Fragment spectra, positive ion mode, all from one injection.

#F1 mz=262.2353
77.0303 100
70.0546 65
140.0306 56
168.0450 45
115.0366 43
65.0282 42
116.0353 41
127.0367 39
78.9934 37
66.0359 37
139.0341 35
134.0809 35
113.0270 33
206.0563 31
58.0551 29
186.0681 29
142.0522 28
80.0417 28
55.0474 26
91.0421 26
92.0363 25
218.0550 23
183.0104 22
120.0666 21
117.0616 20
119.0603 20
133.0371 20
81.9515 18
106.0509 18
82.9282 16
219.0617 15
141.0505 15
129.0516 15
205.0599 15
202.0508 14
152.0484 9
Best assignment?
Tentative composition C14H32NO3+. This scan alone may not settle the call. Much of the strong signal is not assigned to this ion. Elutes at 1.5 min.

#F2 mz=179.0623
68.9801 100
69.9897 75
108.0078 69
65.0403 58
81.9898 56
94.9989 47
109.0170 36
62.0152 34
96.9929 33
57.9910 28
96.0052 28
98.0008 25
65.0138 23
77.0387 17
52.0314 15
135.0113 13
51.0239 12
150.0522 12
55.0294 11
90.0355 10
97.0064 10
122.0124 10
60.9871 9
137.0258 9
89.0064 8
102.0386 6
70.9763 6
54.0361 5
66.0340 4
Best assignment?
Tentative composition C9H11N2S+. This scan alone may not settle the call. Much of the strong signal is not assigned to this ion. Elutes at 1.3 min.

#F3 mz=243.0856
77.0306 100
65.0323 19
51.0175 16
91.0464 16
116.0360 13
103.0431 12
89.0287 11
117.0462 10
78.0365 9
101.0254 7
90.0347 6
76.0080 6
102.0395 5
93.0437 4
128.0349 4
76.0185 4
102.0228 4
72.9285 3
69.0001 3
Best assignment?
The ion is C12H11N4O2+. This scan alone may not settle the call. Much of the strong signal is not assigned to this ion. Elutes at 1.4 min.

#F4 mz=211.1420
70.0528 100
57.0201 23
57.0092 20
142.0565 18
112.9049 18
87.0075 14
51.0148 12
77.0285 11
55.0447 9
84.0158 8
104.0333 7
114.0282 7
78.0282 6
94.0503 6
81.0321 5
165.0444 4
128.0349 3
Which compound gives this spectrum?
Tentative composition C11H19N2O2+. This scan alone may not settle the call. (p = 0.77). Elutes at 1.3 min.
Peak assignments: 81.0321 = C5H5O+

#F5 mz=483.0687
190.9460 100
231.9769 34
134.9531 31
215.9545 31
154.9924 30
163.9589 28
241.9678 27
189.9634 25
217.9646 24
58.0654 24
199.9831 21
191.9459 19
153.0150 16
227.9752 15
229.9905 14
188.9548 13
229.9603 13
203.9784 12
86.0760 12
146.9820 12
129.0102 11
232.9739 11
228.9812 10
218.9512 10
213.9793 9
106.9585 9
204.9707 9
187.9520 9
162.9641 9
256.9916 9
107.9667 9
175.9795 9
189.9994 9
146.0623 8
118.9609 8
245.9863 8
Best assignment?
Likely inorganic or metal-containing ion. This scan alone may not settle the call. (p = 0.72). Elutes at 1.3 min.

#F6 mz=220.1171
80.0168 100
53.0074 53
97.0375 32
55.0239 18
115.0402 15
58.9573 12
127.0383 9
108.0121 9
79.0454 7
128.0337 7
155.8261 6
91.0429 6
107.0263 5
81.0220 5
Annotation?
Tentative composition C10H14N5O+. This scan alone may not settle the call. Much of the strong signal is not assigned to this ion. Elutes at 1.4 min.

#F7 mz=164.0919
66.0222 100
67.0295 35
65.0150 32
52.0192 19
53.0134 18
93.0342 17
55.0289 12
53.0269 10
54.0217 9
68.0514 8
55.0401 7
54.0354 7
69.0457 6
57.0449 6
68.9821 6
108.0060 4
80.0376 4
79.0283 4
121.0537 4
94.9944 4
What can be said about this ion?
Likely 6-dimethylaminopurine, CN(C)c1ncnc2nc[nH]c12 (C7H9N5, [M+H]+). (p = 0.87). Elutes at 1.3 min.
Peak assignments: 52.0192 = C3H2N+; 53.0134 = C2HN2+; 55.0289 = C2H3N2+; 57.0449 = C2H5N2+; 67.0295 = C3H3N2+; 69.0457 = C3H5N2+; 79.0283 = C4H3N2+
Possible structures for C7H9N5 [M+H]+ (probability): 6-dimethylaminopurine, CN(C)c1ncnc2nc[nH]c12 (0.87); none of these (0.13)

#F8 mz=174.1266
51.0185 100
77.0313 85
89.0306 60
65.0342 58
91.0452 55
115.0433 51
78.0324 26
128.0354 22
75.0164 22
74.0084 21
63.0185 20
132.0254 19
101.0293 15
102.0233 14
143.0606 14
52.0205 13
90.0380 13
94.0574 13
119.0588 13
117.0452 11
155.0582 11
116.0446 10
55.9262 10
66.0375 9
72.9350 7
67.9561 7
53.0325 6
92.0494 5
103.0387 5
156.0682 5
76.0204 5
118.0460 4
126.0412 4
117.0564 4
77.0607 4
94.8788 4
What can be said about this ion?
Tentative composition C12H16N+. This scan alone may not settle the call. Much of the strong signal is not assigned to this ion. Elutes at 1.4 min.

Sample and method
Source: Antarctic bacteria
MS platform: Agilent QTOF
Study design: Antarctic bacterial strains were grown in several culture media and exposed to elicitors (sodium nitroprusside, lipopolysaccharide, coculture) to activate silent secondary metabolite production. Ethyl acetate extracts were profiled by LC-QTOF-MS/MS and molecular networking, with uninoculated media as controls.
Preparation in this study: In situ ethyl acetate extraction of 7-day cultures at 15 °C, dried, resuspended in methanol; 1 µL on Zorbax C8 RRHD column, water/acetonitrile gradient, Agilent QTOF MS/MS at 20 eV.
Run details: medium: ISP4; treatment: lipopolysaccharide (LPS)
Title: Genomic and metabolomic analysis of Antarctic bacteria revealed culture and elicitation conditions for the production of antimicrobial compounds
